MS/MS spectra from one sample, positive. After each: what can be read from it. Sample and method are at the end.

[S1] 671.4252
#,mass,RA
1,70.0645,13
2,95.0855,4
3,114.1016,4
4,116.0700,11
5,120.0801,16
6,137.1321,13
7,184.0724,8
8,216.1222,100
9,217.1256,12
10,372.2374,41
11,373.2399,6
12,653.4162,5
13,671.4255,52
Small ions: 116.0700 C5H10NO2+, 70.0645 C4H8N+. No formula scored well. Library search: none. RT = 13.5 min

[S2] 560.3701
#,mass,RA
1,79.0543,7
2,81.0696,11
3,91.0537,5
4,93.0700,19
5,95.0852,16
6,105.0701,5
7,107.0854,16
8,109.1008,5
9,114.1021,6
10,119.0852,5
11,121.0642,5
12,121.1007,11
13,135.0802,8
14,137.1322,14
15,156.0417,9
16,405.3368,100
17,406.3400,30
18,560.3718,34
Small ions: 121.1007 C9H13+, 119.0852 C9H11+, 109.1008 C8H13+, 107.0854 C8H11+, 105.0701 C8H9+, 95.0852 C7H11+, 93.0700 C7H9+, 81.0696 C6H9+, 79.0543 C6H7+. No formula scored well. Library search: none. RT = 13.6 min

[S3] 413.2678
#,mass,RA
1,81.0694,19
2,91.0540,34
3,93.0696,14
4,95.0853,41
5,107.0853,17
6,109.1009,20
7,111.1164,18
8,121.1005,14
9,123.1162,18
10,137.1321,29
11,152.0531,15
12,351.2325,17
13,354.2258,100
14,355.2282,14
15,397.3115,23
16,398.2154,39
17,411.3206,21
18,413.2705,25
Tentative composition C24H38NaO4+. The call may need more than this one scan. Confidence 0.65. RT = 13.6 min.
Annotated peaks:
  81.0694: C6H9+
  91.0540: C7H7+
  93.0696: C7H9+
  95.0853: C7H11+
  107.0853: C8H11+
  109.1009: C8H13+
  111.1164: C8H15+
  121.1005: C9H13+
  123.1162: C9H15+
  413.2705: C24H38NaO4+ precursor

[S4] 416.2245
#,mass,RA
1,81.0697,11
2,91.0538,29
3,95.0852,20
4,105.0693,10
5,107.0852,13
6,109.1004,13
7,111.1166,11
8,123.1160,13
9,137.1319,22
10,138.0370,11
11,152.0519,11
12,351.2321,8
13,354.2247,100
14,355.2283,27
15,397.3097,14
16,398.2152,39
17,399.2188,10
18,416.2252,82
C24H34NO3S+; most likely C24H33NO3S as [M+H]+. No structure assigned. This scan alone may not settle the call. Confidence 0.87. RT = 13.6 min.
Annotated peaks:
  81.0697: C6H9+
  91.0538: C7H7+
  95.0852: C7H11+
  105.0693: C8H9+
  107.0852: C8H11+
  109.1004: C8H13+
  111.1166: C8H15+
  123.1160: C9H15+
  138.0370: C7H8NS+
  152.0519: C8H10NS+
  351.2321: C24H31O2+ loss of H3NOS
  354.2247: C23H32NS+ loss of CH2O3
  398.2152: C24H32NO2S+ loss of H2O
  416.2252: C24H34NO3S+ precursor

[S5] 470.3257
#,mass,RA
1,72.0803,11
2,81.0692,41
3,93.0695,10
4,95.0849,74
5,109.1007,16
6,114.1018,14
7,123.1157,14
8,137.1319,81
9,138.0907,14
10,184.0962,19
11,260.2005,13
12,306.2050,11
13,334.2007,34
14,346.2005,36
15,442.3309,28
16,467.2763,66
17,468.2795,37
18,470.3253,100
Tentative composition C29H44NO4+. Confidence 0.72. RT = 13.8 min.
Annotated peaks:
  72.0803: C4H10N+
  81.0692: C6H9+
  93.0695: C7H9+
  95.0849: C7H11+
  109.1007: C8H13+
  123.1157: C9H15+
  138.0907: C8H12NO+
  184.0962: C9H14NO3+
  260.2005: C17H26NO+
  306.2050: C18H28NO3+
  334.2007: C19H28NO4+
  346.2005: C20H28NO4+
  442.3309: C28H44NO3+ loss of CO
  470.3253: C29H44NO4+ precursor

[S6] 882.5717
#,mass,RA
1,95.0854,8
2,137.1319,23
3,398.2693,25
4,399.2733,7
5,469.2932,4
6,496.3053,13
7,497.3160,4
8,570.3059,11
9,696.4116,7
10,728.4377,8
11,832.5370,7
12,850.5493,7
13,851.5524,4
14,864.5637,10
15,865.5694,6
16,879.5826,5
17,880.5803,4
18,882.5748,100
Precursor loses H2O to 864.5637, CH4O to 850.5493. Small ions: 95.0854 C7H11+. No formula scored well. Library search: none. RT = 13.8 min

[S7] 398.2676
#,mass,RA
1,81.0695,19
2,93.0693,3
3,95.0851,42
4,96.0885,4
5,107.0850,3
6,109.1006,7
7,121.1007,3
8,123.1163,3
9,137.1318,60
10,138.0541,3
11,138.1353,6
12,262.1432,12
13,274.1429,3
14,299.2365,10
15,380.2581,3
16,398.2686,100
C25H36NO3+; most likely C25H35NO3 as [M+H]+. No structure assigned. Class: Prenol lipids. Confidence 0.77. RT = 13.8 min.
Annotated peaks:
  81.0695: C6H9+
  93.0693: C7H9+
  95.0851: C7H11+
  107.0850: C8H11+
  109.1006: C8H13+
  121.1007: C9H13+
  123.1163: C9H15+
  138.0541: C7H8NO2+
  262.1432: C15H20NO3+
  274.1429: C16H20NO3+
  299.2365: C21H31O+ loss of C4H5NO2
  380.2581: C25H34NO2+ loss of H2O
  398.2686: C25H36NO3+ precursor

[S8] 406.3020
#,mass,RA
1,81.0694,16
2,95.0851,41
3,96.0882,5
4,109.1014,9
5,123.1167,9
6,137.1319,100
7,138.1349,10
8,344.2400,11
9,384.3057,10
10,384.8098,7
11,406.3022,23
Small ions: 123.1167 C9H15+, 109.1014 C8H13+, 95.0851 C7H11+, 81.0694 C6H9+. No formula scored well. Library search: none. RT = 14.0 min

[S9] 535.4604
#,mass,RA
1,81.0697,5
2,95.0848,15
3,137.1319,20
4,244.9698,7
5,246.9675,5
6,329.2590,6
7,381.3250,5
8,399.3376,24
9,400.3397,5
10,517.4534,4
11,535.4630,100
C36H59N2O+; most likely C36H58N2O as [M+H]+. No structure assigned. Confidence 0.85. RT = 14.1 min.
Annotated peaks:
  81.0697: C6H9+
  95.0848: C7H11+
  329.2590: C21H33N2O+
  381.3250: C26H41N2+
  399.3376: C26H43N2O+
  517.4534: C36H57N2+ loss of H2O
  535.4630: C36H59N2O+ precursor

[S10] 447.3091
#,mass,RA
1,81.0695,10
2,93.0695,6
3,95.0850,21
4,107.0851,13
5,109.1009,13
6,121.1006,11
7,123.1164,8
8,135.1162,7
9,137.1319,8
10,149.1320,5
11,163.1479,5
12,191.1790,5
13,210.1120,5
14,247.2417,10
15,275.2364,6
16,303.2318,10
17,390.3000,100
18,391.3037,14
Tentative composition C27H43O5+. This scan alone may not settle the call. Much of the strong signal is not assigned to this ion. RT = 14.1 min

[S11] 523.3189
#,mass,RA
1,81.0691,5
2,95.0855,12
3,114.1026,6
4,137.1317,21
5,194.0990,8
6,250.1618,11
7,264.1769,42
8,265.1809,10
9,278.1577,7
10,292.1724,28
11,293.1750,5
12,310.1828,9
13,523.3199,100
Small ions: 95.0855 C7H11+. Formula candidates: C28H47N2O5S+, score 0.25. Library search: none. RT = 14.1 min

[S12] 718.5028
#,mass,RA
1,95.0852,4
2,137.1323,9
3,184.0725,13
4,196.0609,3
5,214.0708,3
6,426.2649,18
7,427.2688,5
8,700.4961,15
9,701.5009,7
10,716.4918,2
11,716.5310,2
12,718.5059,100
Precursor loses H2O to 700.4961. Formula candidates: C45H68NO6+, score 0.55. If right, neutral C45H67NO6, [M+H]+. Assuming C45H68NO6+: fragment formulas: 700.4961 C45H66NO5+, 426.2649 C26H36NO4+, 214.0708 C9H12NO5+, 196.0609 C9H10NO4+, 95.0852 C7H11+. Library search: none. RT = 14.2 min

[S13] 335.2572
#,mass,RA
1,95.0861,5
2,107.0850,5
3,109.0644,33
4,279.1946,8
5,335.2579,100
C21H35O3+; most likely C21H34O3 as [M+H]+. No structure assigned. Confidence 0.82. RT = 14.2 min.
Annotated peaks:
  95.0861: C7H11+
  107.0850: C8H11+
  109.0644: C7H9O+
  279.1946: C17H27O3+ loss of C4H8
  335.2579: C21H35O3+ precursor

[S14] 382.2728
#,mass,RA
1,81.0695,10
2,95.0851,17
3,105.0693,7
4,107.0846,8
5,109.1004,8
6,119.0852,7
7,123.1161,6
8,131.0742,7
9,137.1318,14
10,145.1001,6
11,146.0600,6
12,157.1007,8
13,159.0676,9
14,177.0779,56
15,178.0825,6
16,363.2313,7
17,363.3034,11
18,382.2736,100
Tentative composition C25H36NO2+. Confidence 0.65. RT = 14.3 min.
Annotated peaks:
  81.0695: C6H9+
  95.0851: C7H11+
  105.0693: C8H9+
  107.0846: C8H11+
  109.1004: C8H13+
  119.0852: C9H11+
  123.1161: C9H15+
  145.1001: C11H13+
  146.0600: C9H8NO+
  157.1007: C12H13+
  382.2736: C25H36NO2+ precursor

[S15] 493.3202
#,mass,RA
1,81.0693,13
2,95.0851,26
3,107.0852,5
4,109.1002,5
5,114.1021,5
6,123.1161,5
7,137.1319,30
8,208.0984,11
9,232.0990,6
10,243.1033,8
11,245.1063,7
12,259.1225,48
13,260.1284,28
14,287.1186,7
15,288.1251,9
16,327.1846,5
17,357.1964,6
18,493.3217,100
Small ions: 107.0852 C8H11+, 95.0851 C7H11+. No formula scored well. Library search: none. RT = 14.4 min

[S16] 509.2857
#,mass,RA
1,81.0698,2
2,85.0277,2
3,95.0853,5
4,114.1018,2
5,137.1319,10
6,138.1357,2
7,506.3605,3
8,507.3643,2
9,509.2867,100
Tentative composition C29H42NaO6+. This scan alone may not settle the call. Confidence 0.71. RT = 14.8 min.
Annotated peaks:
  81.0698: C6H9+
  85.0277: C4H5O2+
  95.0853: C7H11+
  509.2867: C29H42NaO6+ precursor

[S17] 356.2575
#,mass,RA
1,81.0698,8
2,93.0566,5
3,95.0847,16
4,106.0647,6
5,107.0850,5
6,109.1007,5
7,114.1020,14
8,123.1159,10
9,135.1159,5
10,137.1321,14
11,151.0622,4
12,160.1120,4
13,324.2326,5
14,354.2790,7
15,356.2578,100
C23H34NO2+; most likely C23H33NO2 as [M+H]+. No structure assigned. Confidence 0.81. RT = 14.8 min.
Annotated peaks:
  81.0698: C6H9+
  95.0847: C7H11+
  106.0647: C7H8N+
  107.0850: C8H11+
  109.1007: C8H13+
  123.1159: C9H15+
  135.1159: C10H15+
  160.1120: C11H14N+
  324.2326: C22H30NO+ loss of CH4O
  356.2578: C23H34NO2+ precursor

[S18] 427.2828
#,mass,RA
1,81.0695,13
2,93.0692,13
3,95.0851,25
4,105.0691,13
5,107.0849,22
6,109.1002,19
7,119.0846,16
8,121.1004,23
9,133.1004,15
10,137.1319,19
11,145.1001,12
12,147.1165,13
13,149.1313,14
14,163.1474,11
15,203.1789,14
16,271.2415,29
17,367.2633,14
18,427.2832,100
Precursor loses C2H4O2 to 367.2633. Formula candidates: C27H39O4+, score 0.64. Assuming C27H39O4+: peaks explained: 367.2633 C25H35O2+, 271.2415 C20H31+, 203.1789 C15H23+, 163.1474 C12H19+, 149.1313 C11H17+, 147.1165 C11H15+, 145.1001 C11H13+, 133.1004 C10H13+, 121.1004 C9H13+, 119.0846 C9H11+, 109.1002 C8H13+, 107.0849 C8H11+, 105.0691 C8H9+, 95.0851 C7H11+, 93.0692 C7H9+, 81.0695 C6H9+. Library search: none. RT = 14.8 min

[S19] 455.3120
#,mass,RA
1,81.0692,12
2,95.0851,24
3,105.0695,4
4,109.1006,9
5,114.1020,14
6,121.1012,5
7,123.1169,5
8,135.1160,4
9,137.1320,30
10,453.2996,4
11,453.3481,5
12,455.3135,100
Tentative composition C27H44NaO4+. Confidence 0.64. RT = 14.9 min.
Annotated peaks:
  81.0692: C6H9+
  95.0851: C7H11+
  105.0695: C8H9+
  109.1006: C8H13+
  121.1012: C9H13+
  123.1169: C9H15+
  135.1160: C10H15+
  455.3135: C27H44NaO4+ precursor

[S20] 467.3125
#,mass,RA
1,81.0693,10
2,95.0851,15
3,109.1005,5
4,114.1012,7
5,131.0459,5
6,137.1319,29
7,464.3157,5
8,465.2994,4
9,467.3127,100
Tentative composition C28H44NaO4+. Another ion of the same compound would help confirm this. Confidence 0.63. RT = 15.0 min.
Annotated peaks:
  81.0693: C6H9+
  95.0851: C7H11+
  109.1005: C8H13+
  131.0459: C7H8NaO+
  467.3127: C28H44NaO4+ precursor

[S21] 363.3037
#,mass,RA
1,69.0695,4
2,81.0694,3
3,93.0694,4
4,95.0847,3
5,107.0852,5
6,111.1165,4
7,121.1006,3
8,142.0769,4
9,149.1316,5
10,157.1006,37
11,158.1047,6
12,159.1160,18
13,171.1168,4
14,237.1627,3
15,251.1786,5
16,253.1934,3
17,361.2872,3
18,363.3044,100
Tentative composition C27H39+. Confidence 0.83. RT = 15.0 min.
Annotated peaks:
  69.0695: C5H9+
  81.0694: C6H9+
  93.0694: C7H9+
  95.0847: C7H11+
  107.0852: C8H11+
  111.1165: C8H15+
  121.1006: C9H13+
  149.1316: C11H17+
  157.1006: C12H13+
  159.1160: C12H15+
  171.1168: C13H15+
  237.1627: C18H21+
  251.1786: C19H23+
  253.1934: C19H25+
  363.3044: C27H39+ precursor
Possible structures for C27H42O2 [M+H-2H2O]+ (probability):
  CC(C)=CCCC(C)C1CCC2C3=CC=C4CC(O)CC(O)C4(C)C3CCC21C: 18%
  CC(C)=CCCC(C)C1CCC2C(C=CC3=C(C)C(O)CC(O)C3)=CCCC21C: 7%
  CC(C)CC=CC(C)C1CCC2C3=CC=C4C(O)C(O)CCC4(C)C3CCC21C (in silico): 3%
  other: 72%

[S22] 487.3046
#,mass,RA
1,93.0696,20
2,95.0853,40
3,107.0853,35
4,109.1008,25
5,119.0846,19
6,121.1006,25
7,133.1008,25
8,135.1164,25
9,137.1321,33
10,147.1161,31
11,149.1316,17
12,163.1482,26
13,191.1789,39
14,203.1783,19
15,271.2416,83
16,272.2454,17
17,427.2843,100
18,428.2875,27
Tentative composition C29H43O6+. Confidence 0.79. RT = 15.0 min.
Annotated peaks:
  93.0696: C7H9+
  95.0853: C7H11+
  107.0853: C8H11+
  109.1008: C8H13+
  119.0846: C9H11+
  121.1006: C9H13+
  133.1008: C10H13+
  135.1164: C10H15+
  147.1161: C11H15+
  149.1316: C11H17+
  163.1482: C12H19+
  191.1789: C14H23+
  203.1783: C15H23+
  271.2416: C20H31+
  427.2843: C27H39O4+ loss of C2H4O2

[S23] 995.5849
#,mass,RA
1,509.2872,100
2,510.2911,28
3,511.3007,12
Tentative composition C58H84NaO12+. Confidence 0.71. RT = 15.1 min

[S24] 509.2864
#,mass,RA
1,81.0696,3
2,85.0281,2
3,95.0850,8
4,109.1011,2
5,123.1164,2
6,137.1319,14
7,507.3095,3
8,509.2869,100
Tentative composition C29H42NaO6+. Another ion of the same compound would help confirm this. Confidence 0.77. RT = 15.1 min.
Annotated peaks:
  81.0696: C6H9+
  85.0281: C4H5O2+
  95.0850: C7H11+
  109.1011: C8H13+
  123.1164: C9H15+
  509.2869: C29H42NaO6+ precursor

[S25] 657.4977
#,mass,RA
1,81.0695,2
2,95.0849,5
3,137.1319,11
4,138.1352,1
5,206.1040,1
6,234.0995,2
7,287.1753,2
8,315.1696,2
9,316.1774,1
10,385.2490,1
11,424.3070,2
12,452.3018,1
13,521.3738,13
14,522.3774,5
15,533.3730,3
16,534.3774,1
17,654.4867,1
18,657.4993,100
Small ions: 81.0695 C6H9+. No formula scored well. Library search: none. RT = 15.1 min

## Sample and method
Organism: Dictyonella (sponge)
Extract: dichloromethane-methanol (1:1)
Material: frozen sponge tissue
Setting: Solomon Islands
Method: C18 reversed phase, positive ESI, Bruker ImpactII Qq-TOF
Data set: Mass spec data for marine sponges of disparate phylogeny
